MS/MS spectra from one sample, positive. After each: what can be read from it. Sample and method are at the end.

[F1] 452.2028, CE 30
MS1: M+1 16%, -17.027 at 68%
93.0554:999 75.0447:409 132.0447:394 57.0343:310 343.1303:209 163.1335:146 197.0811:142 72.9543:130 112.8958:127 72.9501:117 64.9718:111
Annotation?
Ion C21H30N3O8+, likely [M+NH4]+ of C21H26N2O8; structure open. It comes off at 1734 s.
Peaks: 57.0343: C3H5O+ | 75.0447: C3H7O2+ | 93.0554: C3H9O3+ | 132.0447: C8H6NO+ | 163.1335: C8H19O3+ | 197.0811: C10H13O4+ | 343.1303: C18H19N2O5+
Ranked candidates for C21H26N2O8 [M+NH4]+: 0.21 O=C(Nc1ccc(Cc2ccc(NC(=O)OCC(O)CO)cc2)cc1)OCC(O)CO (in silico) | 0.06 O=C(Nc1ccc(Cc2ccc(NC(=O)OC(CO)CO)cc2)cc1)OC(CO)CO | 0.73 other

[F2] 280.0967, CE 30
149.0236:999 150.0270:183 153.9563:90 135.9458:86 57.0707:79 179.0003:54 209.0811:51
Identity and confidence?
Ranked ion formulas (unconfirmed): C17H14NO3+, score 0.62. If right, neutral C17H13NO3, [M+H]+. The spectrum may be mixed. It comes off at 1737 s.

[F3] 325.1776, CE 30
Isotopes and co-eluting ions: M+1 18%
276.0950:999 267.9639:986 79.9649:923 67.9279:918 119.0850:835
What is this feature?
The ion is C16H30KO4+. Another ion of the same compound would help confirm this. Much of the strong signal is not assigned to this ion. It comes off at 1737 s.

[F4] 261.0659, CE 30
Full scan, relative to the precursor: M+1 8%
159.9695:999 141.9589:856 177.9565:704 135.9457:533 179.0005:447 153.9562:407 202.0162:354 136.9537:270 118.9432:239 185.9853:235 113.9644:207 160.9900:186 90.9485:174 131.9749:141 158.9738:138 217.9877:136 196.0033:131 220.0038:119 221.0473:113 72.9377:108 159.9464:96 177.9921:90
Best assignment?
Probably not a sample metabolite as such: iron adduct ion, FeC9H19NO4+. It comes off at 1739 s.

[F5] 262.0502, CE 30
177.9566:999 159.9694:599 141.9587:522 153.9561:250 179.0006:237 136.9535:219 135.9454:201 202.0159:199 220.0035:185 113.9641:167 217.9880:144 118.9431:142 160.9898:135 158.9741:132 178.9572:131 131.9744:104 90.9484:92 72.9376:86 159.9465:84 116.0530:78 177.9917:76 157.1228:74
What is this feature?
Reads as inorganic or metal-containing ion. It comes off at 1739 s.

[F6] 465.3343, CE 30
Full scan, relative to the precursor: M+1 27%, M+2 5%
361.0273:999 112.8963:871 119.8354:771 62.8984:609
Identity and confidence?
The ion is C26H50KO4+. Another ion of the same compound would help confirm this. Much of the strong signal is not assigned to this ion. It comes off at 1741 s.

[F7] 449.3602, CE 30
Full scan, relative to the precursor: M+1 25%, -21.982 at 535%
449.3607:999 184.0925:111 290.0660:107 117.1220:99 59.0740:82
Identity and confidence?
The ion is C26H50NaO4+. Another ion of the same compound would help confirm this. It comes off at 1741 s.

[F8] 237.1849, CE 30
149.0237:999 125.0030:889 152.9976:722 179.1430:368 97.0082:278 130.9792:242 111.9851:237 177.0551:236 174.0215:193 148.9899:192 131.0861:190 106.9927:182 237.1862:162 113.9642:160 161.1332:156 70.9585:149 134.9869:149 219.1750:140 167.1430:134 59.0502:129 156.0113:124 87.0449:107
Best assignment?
Tentative composition C15H25O2+. The call may need more than this one scan. Much of the strong signal is not assigned to this ion. The spectrum may be mixed. It comes off at 1743 s.

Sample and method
Organism listed for the study: Reticulitermes speratus
Acquired on: Q Exactive
Sample: tissue: Queen food; isolate: QF_MT548; organism: Reticulitermes speratus
